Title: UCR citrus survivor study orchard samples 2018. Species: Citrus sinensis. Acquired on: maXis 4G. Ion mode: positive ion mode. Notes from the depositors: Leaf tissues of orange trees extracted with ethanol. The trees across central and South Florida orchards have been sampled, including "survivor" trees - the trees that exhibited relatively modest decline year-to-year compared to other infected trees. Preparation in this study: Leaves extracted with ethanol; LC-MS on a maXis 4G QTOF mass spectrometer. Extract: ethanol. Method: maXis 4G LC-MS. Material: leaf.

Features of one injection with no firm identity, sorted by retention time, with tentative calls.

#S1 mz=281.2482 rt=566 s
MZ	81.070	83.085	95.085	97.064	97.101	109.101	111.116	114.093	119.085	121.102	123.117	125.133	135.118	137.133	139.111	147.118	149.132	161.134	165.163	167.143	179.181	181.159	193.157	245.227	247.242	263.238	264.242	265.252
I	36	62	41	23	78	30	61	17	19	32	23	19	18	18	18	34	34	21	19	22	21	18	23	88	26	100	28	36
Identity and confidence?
Likely formula C18H32O2 ([M+H]+, ion C18H33O2+). Likely class: Fatty Acyls. Confidence 0.82.
Peak assignments: 81.070 = C6H9+; 83.085 = C6H11+; 95.085 = C7H11+; 97.064 = C6H9O+; 97.101 = C7H13+; 109.101 = C8H13+; 111.116 = C8H15+; 119.085 = C9H11+; 121.102 = C9H13+; 123.117 = C9H15+; 125.133 = C9H17+; 137.133 = C10H17+; 139.111 = C9H15O+; 147.118 = C11H15+; 149.132 = C11H17+; 165.163 = C12H21+; 167.143 = C11H19O+; 181.159 = C12H21O+; 245.227 = C18H29+; 263.238 = C18H31O+

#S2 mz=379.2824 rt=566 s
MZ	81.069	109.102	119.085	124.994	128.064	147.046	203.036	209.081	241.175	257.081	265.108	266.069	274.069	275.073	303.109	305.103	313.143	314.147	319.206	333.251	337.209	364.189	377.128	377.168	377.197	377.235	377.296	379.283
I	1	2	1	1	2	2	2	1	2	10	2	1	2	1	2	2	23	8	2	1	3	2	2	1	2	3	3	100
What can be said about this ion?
Best ion formula, uncertain: C23H39O4+. A better scan would help confirm this.

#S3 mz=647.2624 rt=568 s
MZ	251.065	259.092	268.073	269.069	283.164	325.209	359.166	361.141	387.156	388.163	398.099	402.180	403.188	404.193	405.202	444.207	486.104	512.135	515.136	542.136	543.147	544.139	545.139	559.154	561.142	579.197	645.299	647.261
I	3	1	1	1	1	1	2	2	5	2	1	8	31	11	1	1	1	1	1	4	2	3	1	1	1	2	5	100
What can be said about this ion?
Tentatively C=CC(C)(C)c1cc2c(OC3c4c(ccc5ccc(=O)oc45)OC(C)(C)C3O)c3c(c(C(C)(C)C=C)c2oc1=O)OC(C)(C)C=C3 (C38H40O8, [M+Na]+). Likely class: Coumarins and derivatives. This ion alone may not settle the call. Confidence 0.67.
Peak assignments: 359.166 = C15H28NaO8+; 361.141 = C21H22NaO4+; 387.156 = C23H24NaO4+; 402.180 = C24H27NaO4+•; 403.188 = C24H28NaO4+; 579.197 = C33H32NaO8+; 647.261 = C38H40NaO8+ precursor

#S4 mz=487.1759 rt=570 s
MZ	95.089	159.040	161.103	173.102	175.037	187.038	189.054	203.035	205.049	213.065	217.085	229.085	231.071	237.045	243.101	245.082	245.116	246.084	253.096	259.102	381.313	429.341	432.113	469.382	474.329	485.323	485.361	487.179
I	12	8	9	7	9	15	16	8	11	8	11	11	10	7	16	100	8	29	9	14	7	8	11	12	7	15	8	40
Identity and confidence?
The ion is C29H27O7+. A better scan would help confirm this.

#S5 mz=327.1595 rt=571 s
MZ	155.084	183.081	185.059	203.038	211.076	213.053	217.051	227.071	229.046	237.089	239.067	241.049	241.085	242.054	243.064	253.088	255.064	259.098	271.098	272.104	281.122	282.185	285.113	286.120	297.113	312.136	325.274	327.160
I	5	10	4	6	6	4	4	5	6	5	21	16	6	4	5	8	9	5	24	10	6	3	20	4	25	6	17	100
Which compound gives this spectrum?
Likely formula C20H22O4 ([M+H]+, ion C20H23O4+).

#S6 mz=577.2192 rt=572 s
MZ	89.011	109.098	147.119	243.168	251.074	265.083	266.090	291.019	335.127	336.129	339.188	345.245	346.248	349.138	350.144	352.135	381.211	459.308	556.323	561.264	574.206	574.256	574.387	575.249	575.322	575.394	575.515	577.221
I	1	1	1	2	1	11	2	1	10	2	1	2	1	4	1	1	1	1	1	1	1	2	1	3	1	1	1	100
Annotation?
Likely formula C34H34O7 ([M+Na]+, ion C34H34NaO7+). Likely class: Coumarins and derivatives. A better scan would help confirm this. Confidence 0.92.
Peak assignments: 265.083 = C15H14NaO3+; 266.090 = C15H15NaO3+•; 577.221 = C34H34NaO7+ precursor
Ranked candidates for C34H34O7 [M+Na]+: C=CC(C)(C)c1c2c3c(c4ccc(=O)oc14)OC(C)(C=Cc1c(OC)ccc4ccc(=O)oc14)CC3CC(C)(C)O2 0.11; C=CC(C)(C)c1c2c3c(c4ccc(=O)oc14)OC(C)(C=Cc1cc4ccc(=O)oc4cc1OC)CC3CC(C)(C)O2 (in silico) 0.06; none of these 0.83

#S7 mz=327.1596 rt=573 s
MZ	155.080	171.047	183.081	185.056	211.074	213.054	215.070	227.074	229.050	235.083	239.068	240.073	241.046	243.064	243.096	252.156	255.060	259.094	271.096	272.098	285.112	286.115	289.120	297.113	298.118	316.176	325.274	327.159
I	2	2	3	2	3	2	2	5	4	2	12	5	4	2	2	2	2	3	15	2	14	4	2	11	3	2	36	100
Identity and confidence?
The ion is C20H23O4+. A better scan would help confirm this.

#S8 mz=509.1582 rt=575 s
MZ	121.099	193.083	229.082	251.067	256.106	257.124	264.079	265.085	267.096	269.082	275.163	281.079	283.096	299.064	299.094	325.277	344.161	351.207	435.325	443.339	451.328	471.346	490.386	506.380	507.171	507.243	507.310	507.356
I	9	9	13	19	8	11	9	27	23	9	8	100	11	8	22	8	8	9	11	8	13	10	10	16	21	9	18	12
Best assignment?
Best ion formula, uncertain: C29H26NaO7+. This ion alone may not settle the call.

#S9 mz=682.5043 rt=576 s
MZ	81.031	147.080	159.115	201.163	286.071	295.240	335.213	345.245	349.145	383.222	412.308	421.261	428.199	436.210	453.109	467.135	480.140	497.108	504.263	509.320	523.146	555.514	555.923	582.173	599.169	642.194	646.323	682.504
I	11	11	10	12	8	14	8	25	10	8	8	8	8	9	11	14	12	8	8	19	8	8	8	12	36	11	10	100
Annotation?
Best ion formula, uncertain: C42H68NO6+. A better scan would help confirm this.

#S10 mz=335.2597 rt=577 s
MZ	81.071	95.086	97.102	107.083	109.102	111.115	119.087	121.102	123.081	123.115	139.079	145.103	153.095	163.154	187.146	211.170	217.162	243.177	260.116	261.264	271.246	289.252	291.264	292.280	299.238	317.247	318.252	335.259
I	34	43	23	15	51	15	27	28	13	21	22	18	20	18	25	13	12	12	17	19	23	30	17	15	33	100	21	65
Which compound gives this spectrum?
Best ion formula, uncertain: C21H35O3+. A better scan would help confirm this.

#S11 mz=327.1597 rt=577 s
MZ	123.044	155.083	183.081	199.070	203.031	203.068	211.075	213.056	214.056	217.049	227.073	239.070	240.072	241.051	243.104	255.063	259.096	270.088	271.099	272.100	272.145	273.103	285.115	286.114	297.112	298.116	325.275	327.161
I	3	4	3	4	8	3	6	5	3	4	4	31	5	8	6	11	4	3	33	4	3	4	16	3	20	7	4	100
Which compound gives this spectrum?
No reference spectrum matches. No formula scored well. Neutral losses: C5H8 to 259.096. By mass alone: 123.044 C7H7O2+.

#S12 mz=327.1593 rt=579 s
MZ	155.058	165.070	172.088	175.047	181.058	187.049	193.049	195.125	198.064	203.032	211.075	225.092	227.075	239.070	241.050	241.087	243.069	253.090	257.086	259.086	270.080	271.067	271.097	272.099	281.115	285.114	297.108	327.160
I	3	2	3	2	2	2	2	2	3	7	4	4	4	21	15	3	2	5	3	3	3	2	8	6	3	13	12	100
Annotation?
Likely formula C20H22O4 ([M+H]+, ion C20H23O4+).

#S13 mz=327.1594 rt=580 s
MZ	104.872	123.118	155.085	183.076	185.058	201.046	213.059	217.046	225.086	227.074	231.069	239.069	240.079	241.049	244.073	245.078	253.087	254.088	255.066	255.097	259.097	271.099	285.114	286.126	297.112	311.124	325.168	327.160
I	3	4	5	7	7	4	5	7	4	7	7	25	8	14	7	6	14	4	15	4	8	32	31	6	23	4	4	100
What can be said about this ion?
The ion is C20H23O4+. A better scan would help confirm this.

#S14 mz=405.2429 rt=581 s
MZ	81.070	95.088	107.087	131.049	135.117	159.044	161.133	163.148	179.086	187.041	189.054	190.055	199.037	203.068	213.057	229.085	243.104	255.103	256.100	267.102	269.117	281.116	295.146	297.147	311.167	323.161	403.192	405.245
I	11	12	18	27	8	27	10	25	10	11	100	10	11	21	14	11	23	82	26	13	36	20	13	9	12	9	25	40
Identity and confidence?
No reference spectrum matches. No formula scored well. By mass alone: 163.148 C12H19+, 161.133 C12H17+, 135.117 C10H15+, 81.070 C6H9+.

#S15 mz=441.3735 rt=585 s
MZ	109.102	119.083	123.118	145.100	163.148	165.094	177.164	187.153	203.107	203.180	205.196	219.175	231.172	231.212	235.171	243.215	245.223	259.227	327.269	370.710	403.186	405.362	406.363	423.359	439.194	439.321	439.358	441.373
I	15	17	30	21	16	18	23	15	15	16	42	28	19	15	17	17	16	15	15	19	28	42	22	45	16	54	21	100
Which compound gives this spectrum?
Best ion formula, uncertain: C30H49O2+. Some main peaks are unassigned, so the spectrum may be mixed.

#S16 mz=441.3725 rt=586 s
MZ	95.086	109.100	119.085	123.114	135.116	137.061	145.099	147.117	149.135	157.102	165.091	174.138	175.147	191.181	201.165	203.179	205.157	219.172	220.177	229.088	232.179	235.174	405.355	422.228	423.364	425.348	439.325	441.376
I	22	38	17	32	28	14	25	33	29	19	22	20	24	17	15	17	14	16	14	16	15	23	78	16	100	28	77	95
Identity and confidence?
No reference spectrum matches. No formula scored well. By mass alone: 147.117 C11H15+, 135.116 C10H15+, 119.085 C9H11+, 95.086 C7H11+.

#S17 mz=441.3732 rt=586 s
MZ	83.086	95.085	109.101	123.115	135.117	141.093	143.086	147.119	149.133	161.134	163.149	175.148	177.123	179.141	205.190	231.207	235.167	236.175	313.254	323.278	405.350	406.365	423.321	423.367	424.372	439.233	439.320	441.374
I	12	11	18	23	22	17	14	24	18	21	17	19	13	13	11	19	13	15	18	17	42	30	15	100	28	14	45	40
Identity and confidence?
The ion is C30H49O2+.

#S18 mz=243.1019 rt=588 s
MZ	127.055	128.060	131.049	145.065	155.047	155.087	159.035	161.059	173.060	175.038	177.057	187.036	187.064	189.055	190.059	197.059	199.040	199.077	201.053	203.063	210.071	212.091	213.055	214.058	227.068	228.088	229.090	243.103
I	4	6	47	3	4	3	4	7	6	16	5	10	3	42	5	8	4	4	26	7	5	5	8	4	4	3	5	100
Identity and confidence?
The ion is C15H15O3+. A better scan would help confirm this. Confidence 0.98.
Peak assignments: 127.055 = C10H7+; 131.049 = C9H7O+; 145.065 = C10H9O+; 161.059 = C10H9O2+; 173.060 = C11H9O2+; 189.055 = C11H9O3+; 197.059 = C13H9O2+; 213.055 = C13H9O3+; 243.103 = C15H15O3+ precursor
Ranked candidates for C15H16O4 [M+H-H2O]+: Auraptenol, C=C(C)C(O)Cc1c(OC)ccc2ccc(=O)oc12 0.19; none of these 0.81

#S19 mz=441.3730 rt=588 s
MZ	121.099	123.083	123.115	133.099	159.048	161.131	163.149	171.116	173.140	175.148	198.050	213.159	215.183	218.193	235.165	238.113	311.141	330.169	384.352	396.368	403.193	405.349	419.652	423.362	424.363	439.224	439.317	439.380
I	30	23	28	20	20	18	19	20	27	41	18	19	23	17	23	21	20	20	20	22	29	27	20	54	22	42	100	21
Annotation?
Best ion formula, uncertain: C30H49O2+. Some main peaks are unassigned, so the spectrum may be mixed.
